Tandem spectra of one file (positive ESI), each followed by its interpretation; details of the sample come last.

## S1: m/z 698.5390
MAIN PEAKS: m/z 421.3771 311.2935 [C20H39O2+] 95.0848 [C7H11+] 89.0590 [C4H9O2+] 86.1026 71.0845 [C5H11+] 57.0698 [C4H9+]
OTHER PEAKS: m/z 403.2012 321.3269 312.2964 180.0629 149.0891 97.0996 83.0855 [C6H11+] 81.0703 [C6H9+] 73.0274 [C3H5O2+] 69.0696 [C5H9+] 58.0725
Annotation?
C36H76NO11+; most likely C36H72O11 as [M+NH4]+. No structure assigned. Eluted at 899 s.
Structure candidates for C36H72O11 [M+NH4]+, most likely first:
- CCCCCCCCCCCCCCCCCC(=O)OCCOCCOCCOCCOCCOCCOCCOCCOCCO 0.45
- other 0.55

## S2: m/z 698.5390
MAIN PEAKS: m/z 311.2934 [C20H39O2+] 89.0588 [C4H9O2+]
OTHER PEAKS: m/z 422.3765 421.3773 312.2946 187.0786 149.1311 109.1000
Annotation?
[M+NH4]+ of C36H72O11; probably CCCCCCCCCCCCCCCCCC(=O)OCCOCCOCCOCCOCCOCCOCCOCCOCCO or a near isomer. Eluted at 899 s.
Structure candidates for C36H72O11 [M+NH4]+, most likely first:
- CCCCCCCCCCCCCCCCCC(=O)OCCOCCOCCOCCOCCOCCOCCOCCOCCO 0.70
- other 0.30

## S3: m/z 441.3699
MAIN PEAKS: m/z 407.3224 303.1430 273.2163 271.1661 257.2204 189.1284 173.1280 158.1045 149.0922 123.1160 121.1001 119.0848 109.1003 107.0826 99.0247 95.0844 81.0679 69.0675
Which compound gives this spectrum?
Ion formula probably C30H49O2+. The call may need more than this one scan. Some main peaks are unassigned, so the spectrum may be mixed. Eluted at 901 s.

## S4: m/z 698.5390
MAIN PEAKS: m/z 698.5401 [precursor] 681.5120 [C36H73O11+] 311.2923 [C20H39O2+]
OTHER PEAKS: m/z 683.5226 570.4291 547.4591 423.3831 421.3833 405.2242 312.2953 283.0605 249.2189 200.1354 177.1099 133.0849 [C6H13O3+] 117.0910 [C6H13O2+] 89.0575 73.0642 [C4H9O+]
Best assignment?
C36H76NO11+; most likely C36H72O11 as [M+NH4]+. No structure assigned. This scan alone may not settle the call. Eluted at 900 s.
Structure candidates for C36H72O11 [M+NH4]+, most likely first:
- CCCCCCCCCCCCCCCCCC(=O)OCCOCCOCCOCCOCCOCCOCCOCCOCCO 0.33
- other 0.67

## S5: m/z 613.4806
MAIN PEAKS: m/z 428.2817 365.2664 [C22H37O4+] 245.2257 [C18H29+] 235.2392 203.1398 145.1013 [C11H13+] 138.1346 133.0984 131.0863 [C10H11+] 129.0692 [C10H9+] 119.0845 [C9H11+] 109.1015 [C8H13+] 102.0672 89.0587 87.0437 [C4H7O2+] 79.0530 71.0850 [C5H11+] 55.0533 [C4H7+]
What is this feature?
Ion formula probably C39H65O5+. Eluted at 898 s.

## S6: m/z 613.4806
MAIN PEAKS: m/z 173.1313 [C13H17+] 149.0955 [C10H13O+] 147.1154 145.1003 [C11H13+] 133.0999 121.0989 119.0843 100.0636 97.1007 [C7H13+] 93.0690 [C7H9+] 81.0701 [C6H9+] 79.0542 [C6H7+] 69.0711 67.0546 [C5H7+] 58.0400 57.0335 [C3H5O+] 56.0486 55.0542 [C4H7+]
Identity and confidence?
Ion formula probably C39H65O5+. Eluted at 900 s.

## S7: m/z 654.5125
MAIN PEAKS: m/z 654.5119 [precursor] 637.4860 [C34H69O10+] 312.2967 311.2930 [C20H39O2+] 133.0860
OTHER PEAKS: m/z 639.4929 638.4878 638.3026 355.3198 [C22H43O3+] 89.0583
Best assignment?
[M+NH4]+ of C34H68O10; probably CCCCCCCCCCCCCCCCCC(=O)OCCOCCOCCOCCOCCOCCOCCOCCO or a near isomer. Class: Fatty Acyls. Eluted at 899 s.
Structure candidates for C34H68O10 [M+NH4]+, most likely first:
- CCCCCCCCCCCCCCCCCC(=O)OCCOCCOCCOCCOCCOCCOCCOCCO 0.71
- other 0.29

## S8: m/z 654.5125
MAIN PEAKS: m/z 311.2934 [C20H39O2+] 83.0850 [C6H11+] 69.0697 [C5H9+] 58.0643 57.0702 [C4H9+]
OTHER PEAKS: m/z 619.3935 475.9609 416.2168 312.2959 199.1399 147.1142 135.1156 125.0930 95.0851 [C7H11+] 89.0583 73.0294 71.0856 [C5H11+] 55.0537 [C4H7+]
Which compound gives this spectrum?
C34H72NO10+; most likely C34H68O10 as [M+NH4]+. No structure assigned. Eluted at 898 s.
Structure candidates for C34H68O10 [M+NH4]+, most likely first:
- CCCCCCCCCCCCCCCCCC(=O)OCCOCCOCCOCCOCCOCCOCCOCCO 0.38
- other 0.62

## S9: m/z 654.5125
MAIN PEAKS: m/z 312.2982 311.2931 [C20H39O2+] 89.0588 85.1002 [C6H13+] 69.0694 [C5H9+] 57.0698 [C4H9+]
OTHER PEAKS: m/z 581.3777 313.2978 270.2778 [C17H36NO+] 189.1239 109.1018 [C8H13+] 97.1003 [C7H13+] 95.0857 [C7H11+] 87.0994 71.0859 [C5H11+] 55.0537 [C4H7+]
What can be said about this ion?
C34H72NO10+; most likely C34H68O10 as [M+NH4]+. No structure assigned. Eluted at 899 s.
Structure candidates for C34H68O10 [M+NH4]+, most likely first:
- CCCCCCCCCCCCCCCCCC(=O)OCCOCCOCCOCCOCCOCCOCCOCCO 0.38
- CC(C)CCCCCCCCCCCCCCC(=O)OCCOCCOCCOCCOCCOCCOCCOCCO 0.05
- other 0.57

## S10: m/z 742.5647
MAIN PEAKS: m/z 742.5676 [precursor] 725.5341 311.2933 [C20H39O2+] 133.0839
OTHER PEAKS: m/z 732.1694 726.5433 627.3548 602.5266 540.4477 427.3562 333.2184 313.3013 312.2950 309.1900 [C14H29O7+] 307.2589 278.2293 209.1523 [C13H21O2+] 89.0598 [C4H9O2+]
Annotation?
C38H80NO12+; most likely C38H76O12 as [M+NH4]+. No structure assigned. This scan alone may not settle the call. Eluted at 899 s.
Structure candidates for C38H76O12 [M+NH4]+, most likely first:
- CCCCCCCCCCCCCCCCCC(=O)OCCOCCOCCOCCOCCOCCOCCOCCOCCOCCO 0.45
- other 0.55

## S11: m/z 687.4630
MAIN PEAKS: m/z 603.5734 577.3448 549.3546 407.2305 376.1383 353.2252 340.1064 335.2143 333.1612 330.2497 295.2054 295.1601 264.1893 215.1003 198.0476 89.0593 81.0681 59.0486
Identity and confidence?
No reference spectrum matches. No formula scored well. Small ions: 89.0593 C4H9O2+, 59.0486 C3H7O+. Often a marker: 89.0593 (polyethylene glycol unit); isomers are possible. Eluted at 900 s.

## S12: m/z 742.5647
MAIN PEAKS: m/z 312.2955 311.2941 [C20H39O2+] 89.0594 [C4H9O2+] 58.0649 57.0694 [C4H9+]
OTHER PEAKS: m/z 222.1498 [C13H20NO2+] 194.1532 [C12H20NO+] 189.1658 123.1159 [C9H15+] 121.0626 111.0783 95.0853 [C7H11+] 93.0704 [C7H9+] 86.0965 83.0849 [C6H11+] 73.0649 [C4H9O+] 71.0835 69.0696 [C5H9+]
What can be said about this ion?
Ion formula probably C38H80NO12+. Eluted at 898 s.

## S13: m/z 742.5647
MAIN PEAKS: m/z 311.2935 [C20H39O2+] 89.0599 [C4H9O2+]
OTHER PEAKS: m/z 417.2722 402.2418 312.2969 249.2522 222.1465 194.1527 [C12H20NO+] 133.0842 112.0763 87.0437 [C4H7O2+] 84.0793
What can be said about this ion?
C38H80NO12+; most likely C38H76O12 as [M+NH4]+. No structure assigned. This scan alone may not settle the call. Eluted at 899 s.
Structure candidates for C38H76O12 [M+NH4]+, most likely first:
- CCCCCCCCCCCCCCCCCC(=O)OCCOCCOCCOCCOCCOCCOCCOCCOCCOCCO 0.39
- other 0.61

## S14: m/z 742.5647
MAIN PEAKS: m/z 742.5646 [precursor] 725.5403 [C38H77O12+] 311.2926 [C20H39O2+] 311.2628 133.0847
OTHER PEAKS: m/z 735.0311 726.5455 636.3932 617.3829 523.4647 522.3465 478.2818 340.2529 312.2953 223.1413 194.1527 [C12H20NO+] 111.0788 69.0697 [C5H9+]
Identity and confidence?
Tentatively CCCCCCCCCCCCCCCCCC(=O)OCCOCCOCCOCCOCCOCCOCCOCCOCCOCCO or a related isomer (C38H76O12, [M+NH4]+). This scan alone may not settle the call. Eluted at 898 s.
Structure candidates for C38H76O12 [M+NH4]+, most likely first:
- CCCCCCCCCCCCCCCCCC(=O)OCCOCCOCCOCCOCCOCCOCCOCCOCCOCCO 0.54
- other 0.46

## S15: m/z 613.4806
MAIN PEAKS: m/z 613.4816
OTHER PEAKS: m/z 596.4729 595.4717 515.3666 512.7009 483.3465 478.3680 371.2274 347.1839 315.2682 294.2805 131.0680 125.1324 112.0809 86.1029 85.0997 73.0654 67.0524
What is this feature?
Ion formula probably C39H65O5+. Eluted at 898 s.

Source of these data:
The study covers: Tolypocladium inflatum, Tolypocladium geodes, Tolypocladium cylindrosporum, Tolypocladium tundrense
MS platform: 6545 Q-TOF LC/MS
Preparation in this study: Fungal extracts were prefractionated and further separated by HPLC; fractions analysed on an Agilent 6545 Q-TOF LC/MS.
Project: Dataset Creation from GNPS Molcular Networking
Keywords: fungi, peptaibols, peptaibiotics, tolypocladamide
